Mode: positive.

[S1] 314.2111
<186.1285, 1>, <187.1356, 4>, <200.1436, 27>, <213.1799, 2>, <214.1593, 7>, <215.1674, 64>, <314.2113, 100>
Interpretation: No confident formula. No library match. It comes off at 6.2 min.

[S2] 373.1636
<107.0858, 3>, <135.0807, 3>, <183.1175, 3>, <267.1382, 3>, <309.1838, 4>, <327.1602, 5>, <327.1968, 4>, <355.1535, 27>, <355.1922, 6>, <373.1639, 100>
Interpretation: By mass alone: 135.0807 C9H11O+, 107.0858 C8H11+. No confident formula. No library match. It comes off at 6.1 min.

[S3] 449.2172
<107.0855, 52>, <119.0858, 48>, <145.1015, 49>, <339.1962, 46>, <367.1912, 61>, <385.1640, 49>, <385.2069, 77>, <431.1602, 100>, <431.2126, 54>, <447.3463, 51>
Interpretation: By mass alone: 119.0858 C9H11+, 107.0855 C8H11+. No confident formula. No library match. It comes off at 6.4 min.

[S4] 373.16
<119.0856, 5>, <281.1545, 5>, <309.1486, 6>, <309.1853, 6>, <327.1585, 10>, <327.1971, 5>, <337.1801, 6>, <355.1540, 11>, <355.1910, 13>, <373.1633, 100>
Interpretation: By mass alone: 119.0856 C9H11+. No confident formula. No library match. It comes off at 6.8 min.

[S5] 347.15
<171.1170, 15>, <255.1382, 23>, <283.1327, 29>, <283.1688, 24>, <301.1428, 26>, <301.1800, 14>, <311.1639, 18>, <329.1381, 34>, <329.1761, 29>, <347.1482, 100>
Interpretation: By mass alone: 171.1170 C13H15+. No confident formula. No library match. It comes off at 6.0 min.

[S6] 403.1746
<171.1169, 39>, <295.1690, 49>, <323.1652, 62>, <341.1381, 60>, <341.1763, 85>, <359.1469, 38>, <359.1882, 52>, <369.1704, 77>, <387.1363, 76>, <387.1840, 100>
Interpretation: Likely metal adduct ion. (p = 0.76). It comes off at 6.2 min.

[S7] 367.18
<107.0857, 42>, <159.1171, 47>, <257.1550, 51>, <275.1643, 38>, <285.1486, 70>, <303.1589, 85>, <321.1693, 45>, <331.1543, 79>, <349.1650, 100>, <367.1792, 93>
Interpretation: Likely calcium adduct ion: CaC18H31O5+. (p = 0.54). It comes off at 6.6 min.

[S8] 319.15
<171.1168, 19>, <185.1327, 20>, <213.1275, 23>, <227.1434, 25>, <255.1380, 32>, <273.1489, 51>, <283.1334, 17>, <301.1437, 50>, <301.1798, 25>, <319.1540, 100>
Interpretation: No confident formula. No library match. It comes off at 6.3 min.

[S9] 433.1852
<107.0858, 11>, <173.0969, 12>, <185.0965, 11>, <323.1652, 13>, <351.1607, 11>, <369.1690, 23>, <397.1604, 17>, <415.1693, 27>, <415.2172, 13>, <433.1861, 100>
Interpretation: By mass alone: 107.0858 C8H11+. No confident formula. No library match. It comes off at 6.3 min.

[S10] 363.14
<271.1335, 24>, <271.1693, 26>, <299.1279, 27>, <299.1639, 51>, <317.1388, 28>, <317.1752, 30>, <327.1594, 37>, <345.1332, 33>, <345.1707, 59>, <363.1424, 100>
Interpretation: No confident formula. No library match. It comes off at 6.1 min.

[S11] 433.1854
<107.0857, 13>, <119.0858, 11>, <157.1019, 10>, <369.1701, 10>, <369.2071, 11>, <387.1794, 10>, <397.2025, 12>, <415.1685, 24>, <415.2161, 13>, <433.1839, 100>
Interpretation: By mass alone: 119.0858 C9H11+, 107.0857 C8H11+. No confident formula. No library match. It comes off at 6.6 min.

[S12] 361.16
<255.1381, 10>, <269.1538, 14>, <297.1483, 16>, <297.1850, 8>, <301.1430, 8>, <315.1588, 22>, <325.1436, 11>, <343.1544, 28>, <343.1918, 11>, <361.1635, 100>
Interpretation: No confident formula. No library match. It comes off at 6.7 min.

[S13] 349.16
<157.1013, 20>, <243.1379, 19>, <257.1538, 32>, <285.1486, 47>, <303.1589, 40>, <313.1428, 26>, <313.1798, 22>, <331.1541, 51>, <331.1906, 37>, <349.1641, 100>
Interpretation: Likely calcium adduct ion: CaC14H31NO4S+. (p = 0.56). It comes off at 6.7 min.

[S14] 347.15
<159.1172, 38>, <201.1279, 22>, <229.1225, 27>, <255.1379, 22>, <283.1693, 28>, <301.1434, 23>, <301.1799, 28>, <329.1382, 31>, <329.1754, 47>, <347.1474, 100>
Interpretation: By mass alone: 159.1172 C12H15+. No confident formula. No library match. It comes off at 6.5 min.

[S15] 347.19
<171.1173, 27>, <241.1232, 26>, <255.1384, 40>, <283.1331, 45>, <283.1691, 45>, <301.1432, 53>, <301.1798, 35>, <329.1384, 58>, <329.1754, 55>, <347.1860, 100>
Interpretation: By mass alone: 171.1173 C13H15+. No confident formula. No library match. It comes off at 6.1 min.

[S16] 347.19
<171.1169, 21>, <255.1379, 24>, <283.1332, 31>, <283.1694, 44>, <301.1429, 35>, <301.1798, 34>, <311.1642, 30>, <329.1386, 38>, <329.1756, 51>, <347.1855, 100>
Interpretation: By mass alone: 171.1169 C13H15+. No confident formula. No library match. It comes off at 6.6 min.

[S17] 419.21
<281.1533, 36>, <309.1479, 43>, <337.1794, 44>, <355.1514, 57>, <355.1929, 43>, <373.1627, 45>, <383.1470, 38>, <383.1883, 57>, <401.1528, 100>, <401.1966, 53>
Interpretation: No confident formula. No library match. It comes off at 6.2 min.

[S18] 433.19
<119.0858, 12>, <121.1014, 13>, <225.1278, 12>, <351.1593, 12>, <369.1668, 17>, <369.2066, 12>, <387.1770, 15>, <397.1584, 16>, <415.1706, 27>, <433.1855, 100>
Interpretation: By mass alone: 121.1014 C9H13+, 119.0858 C9H11+. No confident formula. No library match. It comes off at 6.5 min.

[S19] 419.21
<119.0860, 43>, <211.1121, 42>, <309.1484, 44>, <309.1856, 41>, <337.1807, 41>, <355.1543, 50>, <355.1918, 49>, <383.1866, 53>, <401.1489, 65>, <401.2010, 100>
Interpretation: By mass alone: 119.0860 C9H11+. No confident formula. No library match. It comes off at 6.9 min.

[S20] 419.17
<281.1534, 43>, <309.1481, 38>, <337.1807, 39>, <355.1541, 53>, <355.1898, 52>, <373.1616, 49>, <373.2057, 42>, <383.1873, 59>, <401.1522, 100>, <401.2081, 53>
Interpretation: No confident formula. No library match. It comes off at 6.4 min.

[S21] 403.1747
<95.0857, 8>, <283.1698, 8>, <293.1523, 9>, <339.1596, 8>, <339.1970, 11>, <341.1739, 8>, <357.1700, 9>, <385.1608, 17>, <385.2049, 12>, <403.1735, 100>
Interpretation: By mass alone: 95.0857 C7H11+. No confident formula. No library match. It comes off at 6.9 min.

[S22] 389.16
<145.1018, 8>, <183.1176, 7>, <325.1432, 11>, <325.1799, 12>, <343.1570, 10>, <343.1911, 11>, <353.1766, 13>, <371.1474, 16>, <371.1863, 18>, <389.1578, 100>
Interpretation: No confident formula. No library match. It comes off at 6.4 min.

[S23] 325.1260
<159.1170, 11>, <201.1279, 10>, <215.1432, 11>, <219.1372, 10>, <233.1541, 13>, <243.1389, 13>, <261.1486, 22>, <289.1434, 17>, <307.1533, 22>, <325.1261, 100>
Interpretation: By mass alone: 159.1170 C12H15+. No confident formula. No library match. It comes off at 6.0 min.

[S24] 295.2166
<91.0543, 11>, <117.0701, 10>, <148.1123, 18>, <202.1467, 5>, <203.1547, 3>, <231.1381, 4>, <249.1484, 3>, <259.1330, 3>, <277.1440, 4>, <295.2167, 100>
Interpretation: The ion at 148.1123 would be the monomer if this is a proton-bound dimer. By mass alone: 148.1123 C10H14N+, 117.0701 C9H9+, 91.0543 C7H7+. No confident formula. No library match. It comes off at 6.7 min.

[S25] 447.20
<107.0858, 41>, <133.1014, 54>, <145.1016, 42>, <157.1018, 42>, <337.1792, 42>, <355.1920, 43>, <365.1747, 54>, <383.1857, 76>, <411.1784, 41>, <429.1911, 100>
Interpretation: By mass alone: 133.1014 C10H13+, 107.0858 C8H11+. No confident formula. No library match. It comes off at 6.5 min.

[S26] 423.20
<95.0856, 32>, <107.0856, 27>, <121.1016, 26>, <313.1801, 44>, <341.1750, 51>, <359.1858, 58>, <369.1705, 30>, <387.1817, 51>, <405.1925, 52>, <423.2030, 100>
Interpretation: By mass alone: 121.1016 C9H13+, 107.0856 C8H11+, 95.0856 C7H11+. No confident formula. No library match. It comes off at 6.9 min.

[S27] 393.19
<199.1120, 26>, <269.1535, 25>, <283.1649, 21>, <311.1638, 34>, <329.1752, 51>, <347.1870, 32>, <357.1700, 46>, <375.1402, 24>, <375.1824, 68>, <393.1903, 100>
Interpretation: No confident formula. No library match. It comes off at 6.6 min.

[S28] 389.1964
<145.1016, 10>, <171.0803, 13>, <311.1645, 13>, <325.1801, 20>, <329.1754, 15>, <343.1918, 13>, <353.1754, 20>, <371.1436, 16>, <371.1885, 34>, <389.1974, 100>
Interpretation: No confident formula. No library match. It comes off at 6.8 min.

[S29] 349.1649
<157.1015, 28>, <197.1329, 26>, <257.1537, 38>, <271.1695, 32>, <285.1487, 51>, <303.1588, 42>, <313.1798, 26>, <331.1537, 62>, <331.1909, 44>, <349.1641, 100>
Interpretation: No confident formula. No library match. It comes off at 6.9 min.

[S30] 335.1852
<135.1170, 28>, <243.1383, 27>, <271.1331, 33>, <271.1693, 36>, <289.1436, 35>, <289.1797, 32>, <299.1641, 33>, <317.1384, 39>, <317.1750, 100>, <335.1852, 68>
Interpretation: By mass alone: 135.1170 C10H15+. No confident formula. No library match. It comes off at 6.5 min.

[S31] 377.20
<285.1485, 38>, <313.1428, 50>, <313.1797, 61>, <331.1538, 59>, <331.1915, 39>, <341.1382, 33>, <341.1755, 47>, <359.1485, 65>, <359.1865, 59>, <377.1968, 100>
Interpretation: Likely calcium adduct ion: CaC17H36NO3Cl+. (p = 0.52). It comes off at 6.7 min.

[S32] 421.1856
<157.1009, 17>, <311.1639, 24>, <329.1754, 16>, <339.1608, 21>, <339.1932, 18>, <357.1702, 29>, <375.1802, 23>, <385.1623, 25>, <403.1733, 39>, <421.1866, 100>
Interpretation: No confident formula. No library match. It comes off at 6.6 min.

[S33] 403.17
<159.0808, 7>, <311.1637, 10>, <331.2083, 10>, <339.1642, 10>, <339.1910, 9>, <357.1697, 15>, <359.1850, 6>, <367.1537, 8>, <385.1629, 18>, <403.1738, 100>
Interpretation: No confident formula. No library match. It comes off at 6.4 min.

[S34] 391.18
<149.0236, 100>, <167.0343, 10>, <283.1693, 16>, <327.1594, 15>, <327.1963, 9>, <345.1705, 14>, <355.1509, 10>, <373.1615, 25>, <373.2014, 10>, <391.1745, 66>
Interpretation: Likely calcium adduct ion: CaC17H34NO4Cl+. (p = 0.56). It comes off at 6.6 min.

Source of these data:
Source given for the study: environmental samples
Acquired on: Q Exactive
Preparation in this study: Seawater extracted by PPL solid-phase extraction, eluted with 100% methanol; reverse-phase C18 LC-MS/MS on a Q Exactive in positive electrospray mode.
Material: seawater dissolved organic matter
Method: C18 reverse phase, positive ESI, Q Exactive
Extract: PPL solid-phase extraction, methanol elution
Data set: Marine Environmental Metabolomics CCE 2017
